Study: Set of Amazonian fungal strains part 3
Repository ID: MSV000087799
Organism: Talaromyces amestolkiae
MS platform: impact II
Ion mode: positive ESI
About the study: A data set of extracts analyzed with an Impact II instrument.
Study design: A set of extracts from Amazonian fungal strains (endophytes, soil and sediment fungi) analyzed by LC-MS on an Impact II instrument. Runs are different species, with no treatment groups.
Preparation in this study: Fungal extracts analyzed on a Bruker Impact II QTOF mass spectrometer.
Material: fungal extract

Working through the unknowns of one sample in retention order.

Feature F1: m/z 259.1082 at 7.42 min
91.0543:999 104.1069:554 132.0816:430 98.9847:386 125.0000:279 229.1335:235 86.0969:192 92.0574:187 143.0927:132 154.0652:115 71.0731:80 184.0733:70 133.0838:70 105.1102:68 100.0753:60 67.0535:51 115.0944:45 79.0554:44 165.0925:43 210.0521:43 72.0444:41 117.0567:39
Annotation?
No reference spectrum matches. No formula scored well. Low-mass fragments fit 143.0927 C5H11N4O+, 104.1069 C5H14NO+, 91.0543 C7H7+, 67.0535 C5H7+. Possible markers: 104.1069 (choline), 91.0543 (benzyl or tropylium).

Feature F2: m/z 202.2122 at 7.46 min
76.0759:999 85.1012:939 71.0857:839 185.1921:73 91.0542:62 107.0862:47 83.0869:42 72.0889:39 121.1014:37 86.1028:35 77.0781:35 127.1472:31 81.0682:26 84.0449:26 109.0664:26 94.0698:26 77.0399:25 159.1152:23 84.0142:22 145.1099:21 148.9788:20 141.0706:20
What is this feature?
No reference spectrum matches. No formula scored well.

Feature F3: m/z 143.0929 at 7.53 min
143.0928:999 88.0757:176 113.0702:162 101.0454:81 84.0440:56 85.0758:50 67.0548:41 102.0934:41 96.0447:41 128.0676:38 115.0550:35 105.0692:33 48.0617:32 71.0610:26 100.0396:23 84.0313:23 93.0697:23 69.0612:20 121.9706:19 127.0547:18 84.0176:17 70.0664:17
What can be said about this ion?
Tentative composition C5H11N4O+.

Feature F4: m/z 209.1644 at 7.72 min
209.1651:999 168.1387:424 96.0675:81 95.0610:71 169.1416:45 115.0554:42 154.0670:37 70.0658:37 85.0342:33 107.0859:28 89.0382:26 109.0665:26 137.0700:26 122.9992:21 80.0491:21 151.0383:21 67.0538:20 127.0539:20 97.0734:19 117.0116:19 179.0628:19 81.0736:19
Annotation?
Tentative composition C12H21N2O+. Estimated probability 0.87.
Assigned peaks: 209.1651 = precursor | 168.1387 = C10H18NO+ loss of C2H3N | 107.0859 = C8H11+ loss of C4H10N2O | 95.0610 = C5H7N2+ loss of C7H14O | 89.0382 = C7H5+ loss of C5H16N2O | 80.0491 = C5H6N+ loss of C7H15NO | 70.0658 = C4H8N+ loss of C8H13NO | 67.0538 = C5H7+ loss of C7H14N2O

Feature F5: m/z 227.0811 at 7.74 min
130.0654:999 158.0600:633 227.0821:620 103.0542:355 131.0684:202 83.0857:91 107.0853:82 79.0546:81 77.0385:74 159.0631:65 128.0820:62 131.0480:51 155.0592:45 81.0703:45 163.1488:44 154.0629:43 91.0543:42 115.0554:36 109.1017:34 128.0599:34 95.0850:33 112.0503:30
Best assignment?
Tentative composition C13H11N2O2+. Estimated probability 0.66.
Assigned peaks: 227.0821 = precursor | 158.0600 = C10H8NO+ loss of C3H3NO | 130.0654 = C9H8N+ loss of C4H3NO2 | 103.0542 = C8H7+ loss of C5H4N2O2 | 91.0543 = C7H7+ loss of C6H4N2O2 | 79.0546 = C6H7+ loss of C7H4N2O2 | 77.0385 = C6H5+ loss of C7H6N2O2

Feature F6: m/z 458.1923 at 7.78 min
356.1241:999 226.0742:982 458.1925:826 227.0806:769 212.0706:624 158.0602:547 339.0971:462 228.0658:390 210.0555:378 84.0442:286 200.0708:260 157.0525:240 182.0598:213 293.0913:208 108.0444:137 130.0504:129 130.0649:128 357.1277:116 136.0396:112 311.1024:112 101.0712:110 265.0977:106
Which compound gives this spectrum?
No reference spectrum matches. Ranked ion formulas (unconfirmed): C23H28N3O7+ (97% of fragment height). Low-mass fragments fit 130.0649 C9H8N+, 130.0504 C5H8NO3+, 108.0444 C6H6NO+, 101.0712 C4H9N2O+, 84.0442 C4H6NO+. Possible markers: 84.0442 (glutamate or glutamine fragment).

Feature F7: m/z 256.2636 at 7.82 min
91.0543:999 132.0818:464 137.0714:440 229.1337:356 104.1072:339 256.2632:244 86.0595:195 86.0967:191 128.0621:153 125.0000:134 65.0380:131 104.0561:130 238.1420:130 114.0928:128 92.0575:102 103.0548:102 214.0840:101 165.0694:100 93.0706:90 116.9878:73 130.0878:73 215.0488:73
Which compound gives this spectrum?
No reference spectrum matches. No formula scored well. Low-mass fragments fit 104.1072 C5H14NO+, 86.0967 C5H12N+, 86.0595 C4H8NO+. Possible markers: 104.1072 (choline).

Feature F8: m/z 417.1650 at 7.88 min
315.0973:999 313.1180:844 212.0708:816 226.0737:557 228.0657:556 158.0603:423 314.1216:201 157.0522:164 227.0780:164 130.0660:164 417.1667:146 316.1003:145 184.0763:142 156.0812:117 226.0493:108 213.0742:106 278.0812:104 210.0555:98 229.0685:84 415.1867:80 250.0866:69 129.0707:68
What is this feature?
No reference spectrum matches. No formula scored well. Low-mass fragments fit 156.0812 C11H10N+.

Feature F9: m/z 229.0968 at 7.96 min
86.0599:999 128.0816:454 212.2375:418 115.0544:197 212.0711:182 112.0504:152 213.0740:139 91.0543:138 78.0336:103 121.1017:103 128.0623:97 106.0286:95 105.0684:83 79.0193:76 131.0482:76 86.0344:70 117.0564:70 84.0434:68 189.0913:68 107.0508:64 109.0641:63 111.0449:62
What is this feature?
Tentative composition C13H13N2O2+. Estimated probability 0.67.
Possible structures (probability): 8% Ozagrel, O=C(O)C=Cc1ccc(Cn2ccnc2)cc1 as [M+H]+ | 7% N#Cc1ccc(CC(=O)NCCCC(=O)O)cc1 as [M+H-H2O]+ (in silico) | 85% something else
Assigned peaks: 212.0711 = C13H10NO2+ loss of NH3 | 189.0913 = C12H13O2+ loss of CN2 | 115.0544 = C9H7+ loss of C4H6N2O2 | 111.0449 = C6H7O2+ loss of C7H6N2 | 109.0641 = C7H9O+ loss of C6H4N2O | 106.0286 = C6H4NO+ loss of C7H9NO | 91.0543 = C7H7+ loss of C6H6N2O2 | 86.0599 = C4H8NO+ loss of C9H5NO | 78.0336 = C5H4N+ loss of C8H9NO2

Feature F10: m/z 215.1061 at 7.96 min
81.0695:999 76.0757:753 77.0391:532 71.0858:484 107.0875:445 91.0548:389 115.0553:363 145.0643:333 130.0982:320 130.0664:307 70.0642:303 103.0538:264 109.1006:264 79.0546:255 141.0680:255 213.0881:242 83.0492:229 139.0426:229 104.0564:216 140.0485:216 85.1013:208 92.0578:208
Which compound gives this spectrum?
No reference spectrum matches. No formula scored well. Low-mass fragments fit 109.1006 C8H13+, 103.0538 C8H7+, 91.0548 C7H7+, 85.1013 C6H13+, 83.0492 C5H7O+, 81.0695 C6H9+, 79.0546 C6H7+, 77.0391 C6H5+, 76.0757 C3H10NO+, 71.0858 C5H11+. Possible markers: 91.0548 (benzyl or tropylium).

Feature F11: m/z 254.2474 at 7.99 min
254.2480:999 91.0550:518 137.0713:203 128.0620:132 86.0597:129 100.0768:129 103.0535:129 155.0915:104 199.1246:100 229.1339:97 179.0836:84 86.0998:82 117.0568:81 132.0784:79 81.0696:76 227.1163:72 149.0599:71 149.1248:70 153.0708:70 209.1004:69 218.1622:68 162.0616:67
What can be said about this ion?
Tentative composition C16H32NO+.

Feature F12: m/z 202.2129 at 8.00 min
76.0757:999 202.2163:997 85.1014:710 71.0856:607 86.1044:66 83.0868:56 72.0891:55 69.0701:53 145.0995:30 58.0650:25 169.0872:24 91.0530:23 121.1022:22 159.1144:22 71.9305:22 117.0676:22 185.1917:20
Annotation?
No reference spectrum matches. No formula scored well.

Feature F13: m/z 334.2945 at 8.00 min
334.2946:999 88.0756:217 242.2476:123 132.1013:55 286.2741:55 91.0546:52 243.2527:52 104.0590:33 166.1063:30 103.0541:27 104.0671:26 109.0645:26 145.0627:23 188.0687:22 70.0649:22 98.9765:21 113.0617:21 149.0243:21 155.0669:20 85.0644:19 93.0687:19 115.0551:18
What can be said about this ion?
Tentative composition C18H40NO4+. Estimated probability 0.80.
Assigned peaks: 334.2946 = precursor | 286.2741 = C17H36NO2+ loss of CH4O2 | 242.2476 = C15H32NO+ loss of C3H8O3 | 132.1013 = C6H14NO2+ | 109.0645 = C7H9O+ | 103.0541 = C8H7+ | 91.0546 = C7H7+ | 88.0756 = C4H10NO+ | 85.0644 = C5H9O+ | 70.0649 = C4H8N+

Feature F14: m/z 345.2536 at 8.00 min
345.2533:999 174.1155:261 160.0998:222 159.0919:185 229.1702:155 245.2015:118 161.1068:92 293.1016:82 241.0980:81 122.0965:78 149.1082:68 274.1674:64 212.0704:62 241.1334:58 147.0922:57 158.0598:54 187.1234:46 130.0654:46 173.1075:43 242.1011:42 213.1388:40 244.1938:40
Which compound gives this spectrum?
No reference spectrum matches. Ranked ion formulas (unconfirmed): C21H33N2O2+ (74% of fragment height). Low-mass fragments fit 173.1075 C11H13N2+, 161.1068 C10H13N2+, 159.0919 C10H11N2+, 147.0922 C9H11N2+, 130.0654 C9H8N+, 122.0965 C8H12N+. Possible markers: 159.0919 (tryptophan immonium), 130.0654 (indole methylene).

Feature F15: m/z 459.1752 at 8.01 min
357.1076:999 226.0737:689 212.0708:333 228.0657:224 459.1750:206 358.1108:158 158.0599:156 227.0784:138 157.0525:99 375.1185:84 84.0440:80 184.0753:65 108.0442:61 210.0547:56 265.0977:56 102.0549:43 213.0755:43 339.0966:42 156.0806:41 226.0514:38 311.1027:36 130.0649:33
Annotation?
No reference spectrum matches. Ranked ion formulas (unconfirmed): C23H27N2O8+ (92% of fragment height). The first would be C23H26N2O8 as [M+H]+. If C23H27N2O8+: assigned ions: 375.1185 C18H19N2O7+, 357.1076 C18H17N2O6+, 339.0966 C18H15N2O5+, 265.0977 C16H13N2O2+, 228.0657 C13H10NO3+, 212.0708 C13H10NO2+, 210.0547 C13H8NO2+, 184.0753 C12H10NO+, 158.0599 C10H8NO+, 156.0806 C11H10N+, 108.0442 C6H6NO+, 102.0549 C4H8NO2+, 84.0440 C4H6NO+.

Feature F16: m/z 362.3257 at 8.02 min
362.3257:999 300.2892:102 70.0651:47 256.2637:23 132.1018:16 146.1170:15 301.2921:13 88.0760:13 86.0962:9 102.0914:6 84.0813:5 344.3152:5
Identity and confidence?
[M+H]+ of C20H43NO4; a weak lead is CCCCCCCCCCCCN(CCOCCO)CCOCCO or something close to it. Estimated probability 0.55.
Possible structures for C20H43NO4 [M+H]+ (probability): 55% CCCCCCCCCCCCN(CCOCCO)CCOCCO | 45% something else
Assigned peaks: 362.3257 = precursor | 344.3152 = C20H42NO3+ loss of H2O | 300.2892 = C18H38NO2+ loss of C2H6O2 | 256.2637 = C16H34NO+ loss of C4H10O3 | 146.1170 = C7H16NO2+ | 132.1018 = C6H14NO2+ | 102.0914 = C5H12NO+ | 88.0760 = C4H10NO+ | 86.0962 = C5H12N+ | 84.0813 = C5H10N+ | 70.0651 = C4H8N+

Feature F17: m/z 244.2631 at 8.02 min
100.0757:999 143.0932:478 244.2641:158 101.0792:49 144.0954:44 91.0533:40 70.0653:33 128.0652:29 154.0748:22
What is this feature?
Tentative composition C15H34NO+.

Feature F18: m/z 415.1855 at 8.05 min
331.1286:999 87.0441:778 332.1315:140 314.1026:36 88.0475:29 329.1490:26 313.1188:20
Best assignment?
C22H27N2O6+; most likely C22H26N2O6 as [M+H]+. No structure assigned. Estimated probability 0.78.
Possible structures for C22H26N2O6 [M+H]+ (probability): 15% Berkeleyamide C, CC(=O)OC(c1ccccc1)c1cc(=O)c(C(=O)NC(=O)CC(C)C)cn1CCO | 14% CC(=O)OCCn1cc(C(N)=O)c(=O)cc1C(OC(=O)CC(C)C)c1ccccc1 | 9% CC(=O)OCCn1cc(C(=O)NC(=O)CC(C)C)c(=O)cc1C(O)c1ccccc1 (in silico) | 62% something else
Assigned peaks: 331.1286 = C17H19N2O5+ loss of C5H8O | 87.0441 = C4H7O2+

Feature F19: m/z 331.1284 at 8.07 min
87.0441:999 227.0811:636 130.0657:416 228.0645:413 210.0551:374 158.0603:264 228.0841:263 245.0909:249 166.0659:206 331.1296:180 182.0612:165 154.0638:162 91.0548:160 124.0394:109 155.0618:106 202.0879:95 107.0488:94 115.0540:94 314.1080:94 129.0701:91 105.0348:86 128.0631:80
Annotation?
C17H19N2O5+; most likely C17H18N2O5 as [M+H]+. No structure assigned. Estimated probability 0.84.
Possible structures for C17H18N2O5 [M+H]+ (probability): 26% Penipyridone E, CC(=O)OC(c1ccccc1)c1cc(=O)c(C(N)=O)cn1CCO | 74% something else
Assigned peaks: 331.1296 = precursor | 227.0811 = C13H11N2O2+ loss of C4H8O3 | 210.0551 = C13H8NO2+ loss of C4H11NO3 | 166.0659 = C12H8N+ loss of C5H11NO5 | 158.0603 = C10H8NO+ loss of C7H11NO4 | 130.0657 = C9H8N+ | 129.0701 = C10H9+ | 124.0394 = C6H6NO2+ | 115.0540 = C9H7+ | 107.0488 = C7H7O+ | 91.0548 = C7H7+ | 87.0441 = C4H7O2+

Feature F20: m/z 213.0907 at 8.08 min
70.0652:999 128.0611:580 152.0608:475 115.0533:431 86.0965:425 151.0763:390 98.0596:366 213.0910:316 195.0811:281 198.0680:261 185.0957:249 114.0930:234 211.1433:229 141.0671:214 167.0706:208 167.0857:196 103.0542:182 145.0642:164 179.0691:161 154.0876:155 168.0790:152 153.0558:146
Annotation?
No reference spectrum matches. No formula scored well. Neutral losses: H2O to 195.0811, CO to 185.0957, CH2O2 to 167.0857. Low-mass fragments fit 103.0542 C8H7+, 86.0965 C5H12N+, 70.0652 C4H8N+. Possible markers: 86.0965 (leucine or isoleucine immonium), 70.0652 (proline immonium).

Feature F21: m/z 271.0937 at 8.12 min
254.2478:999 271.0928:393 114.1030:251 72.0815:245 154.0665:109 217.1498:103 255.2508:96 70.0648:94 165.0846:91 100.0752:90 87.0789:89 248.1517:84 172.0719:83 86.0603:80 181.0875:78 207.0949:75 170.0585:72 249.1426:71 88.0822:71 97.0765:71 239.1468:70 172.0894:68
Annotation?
The ion is C14H16NaO4+. Another ion of the same compound would help confirm this. Much of the strong signal is not assigned to this ion.

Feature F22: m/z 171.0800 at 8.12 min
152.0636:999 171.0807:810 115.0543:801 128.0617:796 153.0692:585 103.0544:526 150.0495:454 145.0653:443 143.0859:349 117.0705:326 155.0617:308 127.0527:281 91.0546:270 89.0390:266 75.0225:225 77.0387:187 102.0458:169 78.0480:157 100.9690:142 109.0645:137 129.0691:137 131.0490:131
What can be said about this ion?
C12H11O+; most likely C12H10O as [M+H]+. No structure assigned. Estimated probability 0.71.
Assigned peaks: 171.0807 = precursor | 153.0692 = C12H9+ loss of H2O | 145.0653 = C10H9O+ loss of C2H2 | 143.0859 = C11H11+ loss of CO | 131.0490 = C9H7O+ loss of C3H4 | 129.0691 = C10H9+ loss of C2H2O | 128.0617 = C10H8+• | 117.0705 = C9H9+ loss of C3H2O | 115.0543 = C9H7+ loss of C3H4O | 103.0544 = C8H7+ loss of C4H4O | 102.0458 = C8H6+• | 91.0546 = C7H7+ loss of C5H4O | 89.0390 = C7H5+ loss of C5H6O | 77.0387 = C6H5+ loss of C6H6O
